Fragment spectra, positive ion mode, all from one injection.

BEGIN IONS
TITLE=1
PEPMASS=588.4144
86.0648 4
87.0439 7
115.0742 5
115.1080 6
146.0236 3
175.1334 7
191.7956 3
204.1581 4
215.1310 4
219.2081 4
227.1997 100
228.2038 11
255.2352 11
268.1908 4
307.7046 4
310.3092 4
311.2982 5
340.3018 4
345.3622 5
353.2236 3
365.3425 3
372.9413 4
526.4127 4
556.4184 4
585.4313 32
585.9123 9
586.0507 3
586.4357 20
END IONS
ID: Best ion formula, uncertain: C31H58NO9+. This scan alone may not settle the call. Elutes at 8.6 min.
Peak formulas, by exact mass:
  87.0439: C4H7O2+
  115.0742: C6H11O2+
  175.1334: C9H19O3+
  227.1997: C14H27O2+

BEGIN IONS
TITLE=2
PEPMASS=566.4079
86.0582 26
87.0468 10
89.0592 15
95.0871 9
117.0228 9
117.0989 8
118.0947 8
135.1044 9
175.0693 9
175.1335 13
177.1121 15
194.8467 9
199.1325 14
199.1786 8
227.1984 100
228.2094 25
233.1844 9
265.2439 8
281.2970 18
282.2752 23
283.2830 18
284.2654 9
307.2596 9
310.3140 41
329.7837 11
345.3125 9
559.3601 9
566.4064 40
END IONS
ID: Small ions: 89.0592 C4H9O2+. Elutes at 8.6 min.

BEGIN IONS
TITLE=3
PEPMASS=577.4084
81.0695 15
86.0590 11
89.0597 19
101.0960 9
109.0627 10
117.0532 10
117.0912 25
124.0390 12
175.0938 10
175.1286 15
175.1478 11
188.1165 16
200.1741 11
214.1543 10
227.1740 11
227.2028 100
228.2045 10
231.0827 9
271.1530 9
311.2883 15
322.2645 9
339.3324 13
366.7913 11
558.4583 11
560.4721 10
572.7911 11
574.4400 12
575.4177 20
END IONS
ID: Best ion formula, uncertain: C34H57O7+. This scan alone may not settle the call. Elutes at 8.6 min.

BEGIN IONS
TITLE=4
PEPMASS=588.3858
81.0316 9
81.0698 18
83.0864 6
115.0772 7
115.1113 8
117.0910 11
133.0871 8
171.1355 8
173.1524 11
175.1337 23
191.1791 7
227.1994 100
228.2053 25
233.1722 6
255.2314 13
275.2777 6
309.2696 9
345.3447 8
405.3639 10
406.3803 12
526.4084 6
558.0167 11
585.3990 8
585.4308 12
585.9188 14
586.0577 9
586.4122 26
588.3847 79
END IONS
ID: Small ions: 117.0910 C6H13O2+, 81.0698 C6H9+. Elutes at 8.7 min.

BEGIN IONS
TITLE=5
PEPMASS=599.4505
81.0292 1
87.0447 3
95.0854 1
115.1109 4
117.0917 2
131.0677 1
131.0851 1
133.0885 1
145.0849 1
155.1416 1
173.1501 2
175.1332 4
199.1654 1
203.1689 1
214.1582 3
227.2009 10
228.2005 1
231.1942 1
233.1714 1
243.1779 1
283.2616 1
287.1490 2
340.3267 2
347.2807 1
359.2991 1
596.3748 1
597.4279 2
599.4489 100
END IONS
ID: Best ion formula, uncertain: C32H64NaO8+. This ion alone may not settle the call. Elutes at 8.7 min.
Peak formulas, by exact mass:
  87.0447: C4H7O2+
  95.0854: C7H11+
  115.1109: C7H15O+
  117.0917: C6H13O2+
  131.0851: C10H11+
  145.0849: C7H13O3+
  175.1332: C9H19O3+
  227.2009: C14H27O2+
  231.1942: C13H27O3+
  283.2616: C18H35O2+
  287.1490: C14H23O6+
  599.4489: C32H64NaO8+ precursor

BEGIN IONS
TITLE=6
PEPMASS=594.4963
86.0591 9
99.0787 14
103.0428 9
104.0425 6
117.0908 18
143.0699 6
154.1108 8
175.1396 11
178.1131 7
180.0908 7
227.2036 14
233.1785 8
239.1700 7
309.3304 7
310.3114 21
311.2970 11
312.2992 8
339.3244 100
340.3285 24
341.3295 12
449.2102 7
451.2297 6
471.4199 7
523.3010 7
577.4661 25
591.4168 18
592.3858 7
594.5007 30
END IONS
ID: Best ion formula, uncertain: C32H68NO8+. This ion alone may not settle the call. Much of the strong signal is not assigned to this ion. Elutes at 8.7 min.

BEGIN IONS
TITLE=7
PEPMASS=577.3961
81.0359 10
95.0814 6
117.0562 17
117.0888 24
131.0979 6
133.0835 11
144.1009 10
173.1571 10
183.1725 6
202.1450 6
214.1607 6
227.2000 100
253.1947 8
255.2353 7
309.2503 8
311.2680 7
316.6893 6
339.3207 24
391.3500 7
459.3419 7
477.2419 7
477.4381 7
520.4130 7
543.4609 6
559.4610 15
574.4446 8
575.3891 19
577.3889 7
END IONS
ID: Best ion formula, uncertain: C30H57O10+. This scan alone may not settle the call. Much of the strong signal is not assigned to this ion. Elutes at 8.6 min.

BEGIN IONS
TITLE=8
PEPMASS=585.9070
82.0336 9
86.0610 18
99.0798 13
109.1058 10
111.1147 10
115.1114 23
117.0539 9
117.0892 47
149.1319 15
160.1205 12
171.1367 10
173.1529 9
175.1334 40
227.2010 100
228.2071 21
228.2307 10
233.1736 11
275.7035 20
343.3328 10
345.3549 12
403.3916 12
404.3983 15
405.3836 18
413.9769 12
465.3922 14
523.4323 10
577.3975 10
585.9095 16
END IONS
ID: Small ions: 149.1319 C11H17+, 117.0539 C5H9O3+. Elutes at 8.7 min.

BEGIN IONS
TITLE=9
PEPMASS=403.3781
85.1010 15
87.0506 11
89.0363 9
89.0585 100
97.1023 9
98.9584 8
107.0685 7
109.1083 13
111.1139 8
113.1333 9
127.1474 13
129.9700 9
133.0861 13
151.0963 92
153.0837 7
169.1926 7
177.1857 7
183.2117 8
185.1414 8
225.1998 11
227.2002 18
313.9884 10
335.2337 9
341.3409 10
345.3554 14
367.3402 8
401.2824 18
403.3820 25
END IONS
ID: Ion C24H51O4+, likely [M+H]+ of C24H50O4; structure open. Elutes at 8.6 min.

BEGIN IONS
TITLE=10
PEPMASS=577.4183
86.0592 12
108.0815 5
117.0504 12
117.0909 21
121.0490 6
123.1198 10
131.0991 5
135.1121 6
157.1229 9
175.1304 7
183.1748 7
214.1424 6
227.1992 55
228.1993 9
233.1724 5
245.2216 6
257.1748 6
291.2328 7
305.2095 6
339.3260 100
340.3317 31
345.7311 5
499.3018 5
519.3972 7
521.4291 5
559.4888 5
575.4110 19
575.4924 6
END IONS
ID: Small ions: 157.1229 C9H17O2+, 135.1121 C5H15N2O2+, 108.0815 C7H10N+, 86.0592 C4H8NO+. Elutes at 8.7 min.

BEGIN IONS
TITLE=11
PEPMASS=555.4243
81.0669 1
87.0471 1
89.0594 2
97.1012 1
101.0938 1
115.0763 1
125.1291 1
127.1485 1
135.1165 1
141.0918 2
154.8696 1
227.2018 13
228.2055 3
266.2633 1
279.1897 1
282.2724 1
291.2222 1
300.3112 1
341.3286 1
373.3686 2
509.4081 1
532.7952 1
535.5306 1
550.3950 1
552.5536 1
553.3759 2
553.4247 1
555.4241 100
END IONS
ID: Ion formula C30H60NaO7+; adduct and structure open. This scan alone may not settle the call. Elutes at 8.7 min.

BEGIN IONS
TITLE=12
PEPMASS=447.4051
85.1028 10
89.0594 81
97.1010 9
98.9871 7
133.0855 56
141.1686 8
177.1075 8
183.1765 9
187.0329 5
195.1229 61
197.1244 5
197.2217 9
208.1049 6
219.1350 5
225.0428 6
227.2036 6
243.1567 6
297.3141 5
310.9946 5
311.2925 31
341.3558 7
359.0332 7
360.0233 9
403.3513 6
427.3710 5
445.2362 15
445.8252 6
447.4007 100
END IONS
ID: Ion C26H55O5+, likely [M+H]+ of C26H54O5; structure open. This scan alone may not settle the call. Elutes at 8.6 min.
Peak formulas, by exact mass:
  97.1010: C7H13+
  195.1229: C8H19O5+
  297.3141: C20H41O+
  447.4007: C26H55O5+ precursor
Candidates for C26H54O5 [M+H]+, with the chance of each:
  2-[2-[2-(2-octadecoxyethoxy)ethoxy]ethoxy]ethanol, CCCCCCCCCCCCCCCCCCOCCOCCOCCOCCO (0.28)
  1-[2-[2-[2-(2-hexoxyethoxy)ethoxy]ethoxy]ethoxy]dodecane, CCCCCCCCCCCCOCCOCCOCCOCCOCCCCCC (0.05)
  1-[2-[2-[2-(2-octoxyethoxy)ethoxy]ethoxy]ethoxy]decane, CCCCCCCCCCOCCOCCOCCOCCOCCCCCCCC (0.04)
  1-[2-[2-[2-(2-pentoxyethoxy)ethoxy]ethoxy]ethoxy]tridecane, CCCCCCCCCCCCCOCCOCCOCCOCCOCCCCC (0.03)
  2-[2-[2-[2-(2-heptylundecoxy)ethoxy]ethoxy]ethoxy]ethanol, CCCCCCCCCC(CCCCCCC)COCCOCCOCCOCCO (0.03)
  not listed (0.57)

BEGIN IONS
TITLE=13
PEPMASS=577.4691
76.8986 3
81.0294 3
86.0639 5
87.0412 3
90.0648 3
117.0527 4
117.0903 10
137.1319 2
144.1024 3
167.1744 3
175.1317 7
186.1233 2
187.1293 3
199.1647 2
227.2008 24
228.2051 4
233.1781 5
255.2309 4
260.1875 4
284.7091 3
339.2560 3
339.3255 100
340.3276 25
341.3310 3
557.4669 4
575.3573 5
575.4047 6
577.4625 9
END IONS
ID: Best ion formula, uncertain: C32H65O8+. This scan alone may not settle the call. Elutes at 8.7 min.
Peak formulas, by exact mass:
  117.0903: C6H13O2+
  175.1317: C9H19O3+
  227.2008: C14H27O2+
  339.3255: C22H43O2+
  577.4625: C32H65O8+ precursor

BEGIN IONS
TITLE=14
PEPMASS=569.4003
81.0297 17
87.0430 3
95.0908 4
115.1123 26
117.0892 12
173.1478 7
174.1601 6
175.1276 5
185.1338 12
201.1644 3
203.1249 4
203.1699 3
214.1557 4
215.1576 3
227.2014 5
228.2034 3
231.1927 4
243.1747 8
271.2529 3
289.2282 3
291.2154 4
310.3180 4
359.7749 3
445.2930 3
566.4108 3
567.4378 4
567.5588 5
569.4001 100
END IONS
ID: Best ion formula, uncertain: C30H58NaO8+. This scan alone may not settle the call. Elutes at 8.6 min.

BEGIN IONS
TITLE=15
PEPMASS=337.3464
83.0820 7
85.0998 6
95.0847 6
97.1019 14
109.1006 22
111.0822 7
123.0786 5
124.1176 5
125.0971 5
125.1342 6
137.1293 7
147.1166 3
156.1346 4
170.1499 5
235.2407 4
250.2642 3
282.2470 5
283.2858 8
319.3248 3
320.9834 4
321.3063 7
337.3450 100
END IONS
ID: Best ion formula, uncertain: C23H45O+. This scan alone may not settle the call. Elutes at 8.7 min.

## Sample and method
Source: Homo sapiens
Mass spectrometer: maXis impact HD
Preparation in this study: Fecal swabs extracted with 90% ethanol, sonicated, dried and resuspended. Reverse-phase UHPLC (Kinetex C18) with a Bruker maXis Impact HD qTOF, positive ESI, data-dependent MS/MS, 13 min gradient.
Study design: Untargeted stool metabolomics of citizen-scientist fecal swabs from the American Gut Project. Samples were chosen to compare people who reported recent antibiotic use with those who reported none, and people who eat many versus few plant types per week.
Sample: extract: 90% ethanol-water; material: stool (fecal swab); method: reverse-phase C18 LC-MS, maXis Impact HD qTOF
Data set: American Gut Phase 1 - Metabolomics
